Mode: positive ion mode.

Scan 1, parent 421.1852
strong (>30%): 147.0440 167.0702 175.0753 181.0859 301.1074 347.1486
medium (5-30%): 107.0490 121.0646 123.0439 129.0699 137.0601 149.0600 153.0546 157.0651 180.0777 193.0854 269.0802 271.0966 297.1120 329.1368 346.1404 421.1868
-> Fragments: 347.1486 C19H23O6+, 301.1074 C17H17O5+, 181.0859 C10H13O3+, 175.0753 C11H11O2+, 167.0702 C9H11O3+, 147.0440 C9H7O2+. Likely formula C22H28O8 ([M+H]+, ion C22H29O8+). (p = 0.84). Retention time: 2.5 min.

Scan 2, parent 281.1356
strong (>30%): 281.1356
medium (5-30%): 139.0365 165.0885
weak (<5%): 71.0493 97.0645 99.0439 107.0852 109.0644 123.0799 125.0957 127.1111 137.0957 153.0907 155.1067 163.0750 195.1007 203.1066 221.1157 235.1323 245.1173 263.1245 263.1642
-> Fragment formulas: 165.0885 C8H14NaO2+, 139.0365 C5H8NaO3+, 99.0439 C5H7O2+. Likely formula C13H22O5 ([M+Na]+, ion C13H22NaO5+). (p = 0.79). Retention time: 2.6 min.

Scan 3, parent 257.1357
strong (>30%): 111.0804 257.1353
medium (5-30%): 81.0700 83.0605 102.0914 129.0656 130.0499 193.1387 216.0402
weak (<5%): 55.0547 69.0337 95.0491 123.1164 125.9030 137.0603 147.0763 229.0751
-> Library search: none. Tentative formulas, best first: C9H17N6O3+ (77% of fragment height). By mass alone: 102.0914 C5H12NO+, 83.0605 C4H7N2+, 81.0700 C6H9+, 55.0547 C4H7+. Retention time: 2.5 min.

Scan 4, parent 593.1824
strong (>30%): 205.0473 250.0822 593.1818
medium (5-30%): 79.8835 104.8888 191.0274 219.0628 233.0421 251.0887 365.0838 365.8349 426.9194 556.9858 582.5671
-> Peaks explained: 251.0887 C11H16NaO5+, 205.0473 C9H10NaO4+. Likely formula C26H34O14 ([M+Na]+, ion C26H34NaO14+). Retention time: 2.5 min.

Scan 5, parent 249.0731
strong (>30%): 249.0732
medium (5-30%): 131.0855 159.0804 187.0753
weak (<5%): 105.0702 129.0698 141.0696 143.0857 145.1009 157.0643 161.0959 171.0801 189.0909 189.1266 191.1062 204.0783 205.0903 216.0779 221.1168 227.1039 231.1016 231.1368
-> Tentative composition C11H14NaO5+. Another ion of the same compound would help confirm this. Retention time: 2.5 min.

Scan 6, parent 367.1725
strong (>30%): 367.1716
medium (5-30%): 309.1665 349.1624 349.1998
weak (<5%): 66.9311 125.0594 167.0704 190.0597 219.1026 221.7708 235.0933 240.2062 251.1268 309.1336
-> Likely formula C17H28O7 ([M+Na]+, ion C17H28NaO7+). (p = 0.79). Retention time: 2.5 min.
Possible structures for C17H28O7 [M+Na]+ (probability): Monic acid A, CC(=CC(=O)O)CC1OCC(CC2OC2C(C)C(C)O)C(O)C1O: 0.06 | CC(=CC(=O)O)C(O)C1OCC(CC=CC(C)C(C)O)C(O)C1O: 0.05 | not listed: 0.89

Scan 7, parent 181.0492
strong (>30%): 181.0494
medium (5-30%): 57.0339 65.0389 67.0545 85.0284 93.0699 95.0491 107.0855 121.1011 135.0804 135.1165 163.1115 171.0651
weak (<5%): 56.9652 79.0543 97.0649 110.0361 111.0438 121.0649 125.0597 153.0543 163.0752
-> Main product ions: 93.0699 C7H9+, 85.0284 C4H5O2+, 65.0389 C5H5+, 57.0339 C3H5O+. Composition C9H9O4+; not identified further. May be an in-source fragment. Retention time: 2.4 min.

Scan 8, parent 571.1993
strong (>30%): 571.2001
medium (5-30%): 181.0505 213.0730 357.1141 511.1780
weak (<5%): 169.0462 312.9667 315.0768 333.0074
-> Main product ions: 511.1780 C22H32NaO12+, 213.0730 C8H14NaO5+, 169.0462 C6H10NaO4+. Likely formula C24H36O14 ([M+Na]+, ion C24H36NaO14+). (p = 0.80). Retention time: 2.5 min.

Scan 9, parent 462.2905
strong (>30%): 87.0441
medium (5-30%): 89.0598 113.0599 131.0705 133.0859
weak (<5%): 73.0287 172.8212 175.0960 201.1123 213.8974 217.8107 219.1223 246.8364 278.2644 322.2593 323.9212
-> Peaks explained: 89.0598 C4H9O2+, 87.0441 C4H7O2+. Likely formula C19H40O11 ([M+NH4]+, ion C19H44NO11+). (p = 0.73). Retention time: 2.5 min.
Possible structures for C19H40O11 [M+NH4]+ (probability): OCCOCCOCCOCCOCCOCCOCCOCCOCCOCO: 0.34 | COC(O)COCCOCCOCCOCCOCCOCCOCCOCCO: 0.10 | not listed: 0.56

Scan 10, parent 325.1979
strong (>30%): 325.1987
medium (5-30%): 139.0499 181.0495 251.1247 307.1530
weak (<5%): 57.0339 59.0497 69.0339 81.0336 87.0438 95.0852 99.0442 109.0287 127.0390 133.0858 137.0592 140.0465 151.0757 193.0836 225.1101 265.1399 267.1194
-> Tentative composition C16H30NaO5+. This scan alone may not settle the call. Retention time: 2.6 min.

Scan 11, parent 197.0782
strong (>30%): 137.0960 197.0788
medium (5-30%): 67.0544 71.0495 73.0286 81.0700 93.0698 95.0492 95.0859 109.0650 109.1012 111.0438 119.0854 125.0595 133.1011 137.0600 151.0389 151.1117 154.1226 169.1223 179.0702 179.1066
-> Assigned ions: 137.0600 C8H9O2+, 125.0595 C7H9O2+, 109.0650 C7H9O+, 95.0859 C7H11+, 81.0700 C6H9+, 67.0544 C5H7+. Tentative composition C8H14NaO4+. Much of the strong signal is not assigned to this ion. Retention time: 2.5 min.

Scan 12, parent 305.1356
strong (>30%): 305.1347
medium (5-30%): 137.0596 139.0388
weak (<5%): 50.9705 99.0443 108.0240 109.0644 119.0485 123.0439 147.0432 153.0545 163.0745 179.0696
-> Peaks explained: 179.0696 C10H11O3+, 147.0432 C9H7O2+, 139.0388 C7H7O3+, 137.0596 C8H9O2+. Likely formula C15H22O5 ([M+Na]+, ion C15H22NaO5+). (p = 0.84). Retention time: 2.4 min.

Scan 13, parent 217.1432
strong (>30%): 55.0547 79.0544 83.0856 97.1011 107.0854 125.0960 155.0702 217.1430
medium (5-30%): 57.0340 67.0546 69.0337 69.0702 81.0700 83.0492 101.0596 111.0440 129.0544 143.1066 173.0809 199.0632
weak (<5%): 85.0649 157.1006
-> A weak lead: MG 8:0;O, C11H22O5, [M+H-H2O]+. (p = 0.78). Retention time: 2.5 min.

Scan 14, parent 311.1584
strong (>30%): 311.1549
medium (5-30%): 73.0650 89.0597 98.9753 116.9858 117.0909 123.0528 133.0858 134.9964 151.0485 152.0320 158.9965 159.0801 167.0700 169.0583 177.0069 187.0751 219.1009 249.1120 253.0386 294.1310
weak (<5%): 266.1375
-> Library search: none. No confident formula. Mass differences fit NH3 to 294.1310, CH3NO to 266.1375. By mass alone: 133.0858 C6H13O3+, 117.0909 C6H13O2+, 89.0597 C4H9O2+, 73.0650 C4H9O+. Retention time: 2.6 min.

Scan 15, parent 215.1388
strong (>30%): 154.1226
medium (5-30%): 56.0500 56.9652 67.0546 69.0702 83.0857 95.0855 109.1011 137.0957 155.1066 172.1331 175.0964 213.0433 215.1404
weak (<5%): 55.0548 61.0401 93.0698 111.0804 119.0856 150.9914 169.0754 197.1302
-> Fragments: 172.1331 C9H18NO2+, 154.1226 C9H16NO+, 109.1011 C8H13+, 95.0855 C7H11+. [M+H]+ of C10H18N2O3, probably Dethiobiotin, CC1NC(=O)NC1CCCCCC(=O)O. (p = 0.75). Retention time: 2.5 min.
Possible structures for C10H18N2O3 [M+H]+ (probability): Dethiobiotin, CC1NC(=O)NC1CCCCCC(=O)O: 0.75 | not listed: 0.25

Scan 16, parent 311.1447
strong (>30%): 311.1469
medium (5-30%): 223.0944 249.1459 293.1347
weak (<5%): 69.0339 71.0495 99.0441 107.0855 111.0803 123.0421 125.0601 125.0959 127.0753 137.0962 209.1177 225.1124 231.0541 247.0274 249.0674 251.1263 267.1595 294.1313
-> Fragment formulas: 249.1459 C13H22NaO3+, 223.0944 C10H16NaO4+, 125.0959 C8H13O+. Likely formula C14H24O6 ([M+Na]+, ion C14H24NaO6+). (p = 0.75). Retention time: 2.5 min.

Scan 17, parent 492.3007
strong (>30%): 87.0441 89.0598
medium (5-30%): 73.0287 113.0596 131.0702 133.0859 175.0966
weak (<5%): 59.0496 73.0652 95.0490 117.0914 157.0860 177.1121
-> Fragments: 89.0598 C4H9O2+, 87.0441 C4H7O2+. [M+NH4]+ of C20H42O12; a weak lead is OCCOCCOCCOCCOCCOOCCOCCOCCOCCOCCO or something close to it. Class: Organooxygen compounds. (p = 0.52). Retention time: 2.5 min.
Possible structures for C20H42O12 [M+NH4]+ (probability): OCCOCCOCCOCCOCCOOCCOCCOCCOCCOCCO: 0.20 | not listed: 0.80

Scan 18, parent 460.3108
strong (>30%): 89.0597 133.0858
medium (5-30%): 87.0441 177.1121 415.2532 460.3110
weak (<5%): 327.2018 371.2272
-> Assigned ions: 133.0858 C6H13O3+, 89.0597 C4H9O2+. [M+NH4]+ of C20H42O10; best candidate, uncertain: PEG-10EO, CCOCCOCCOCCOCCOCCOCCOCCOCCOCCO. Class: Organooxygen compounds. (p = 0.55). Retention time: 2.4 min.
Possible structures for C20H42O10 [M+NH4]+ (probability): PEG-10EO, CCOCCOCCOCCOCCOCCOCCOCCOCCOCCO: 0.55 | not listed: 0.45

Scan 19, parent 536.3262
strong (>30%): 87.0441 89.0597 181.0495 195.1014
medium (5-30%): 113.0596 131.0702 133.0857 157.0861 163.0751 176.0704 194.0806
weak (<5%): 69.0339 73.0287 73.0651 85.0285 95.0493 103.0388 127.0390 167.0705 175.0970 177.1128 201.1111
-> Likely formula C22H46O13 ([M+NH4]+, ion C22H50NO13+). This scan alone may not settle the call. (p = 0.78). Retention time: 2.6 min.

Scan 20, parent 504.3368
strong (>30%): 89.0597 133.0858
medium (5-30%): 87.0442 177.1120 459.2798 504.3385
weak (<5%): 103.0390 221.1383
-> [M+NH4]+ of C22H46O11; best candidate, uncertain: CCOCCOCCOCCOCCOCCOCCOCCOCCOCCOCCO. (p = 0.64). Retention time: 2.6 min.
Possible structures for C22H46O11 [M+NH4]+ (probability): CCOCCOCCOCCOCCOCCOCCOCCOCCOCCOCCO: 0.64 | OCCOCCOCCOCCOCCCCOCCOCCOCCOCCOCCO: 0.03 | not listed: 0.33

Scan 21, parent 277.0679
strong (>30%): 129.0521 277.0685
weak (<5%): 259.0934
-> [M+Na]+ of C12H14O6; best candidate, uncertain: 2-[2-(2-hydroxyethoxy)ethoxycarbonyl]benzoic acid, O=C(O)c1ccccc1C(=O)OCCOCCO. Class: Benzene and substituted derivatives. (p = 0.56). Retention time: 2.5 min.
Possible structures for C12H14O6 [M+Na]+ (probability): 2-[2-(2-hydroxyethoxy)ethoxycarbonyl]benzoic acid, O=C(O)c1ccccc1C(=O)OCCOCCO: 0.56 | not listed: 0.44

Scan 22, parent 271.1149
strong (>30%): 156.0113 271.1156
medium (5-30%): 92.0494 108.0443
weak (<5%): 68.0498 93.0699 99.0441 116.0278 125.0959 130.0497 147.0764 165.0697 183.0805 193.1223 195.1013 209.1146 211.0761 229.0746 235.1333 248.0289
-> Tentative composition C11H20NaO6+. The call may need more than this one scan. Retention time: 2.5 min.

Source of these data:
Sample origin: Homo sapiens
Mass spectrometer: Q Exactive
This injection: extract: ethanol-water (1:1); material: skin swab; clinical group: Staphylococcus aureus device infection; treatment: bacteriophage therapy with antibiotics; time: day 11; method: C18 reverse phase, positive ESI, Q Exactive
Dataset: Bacteriophage
Accession: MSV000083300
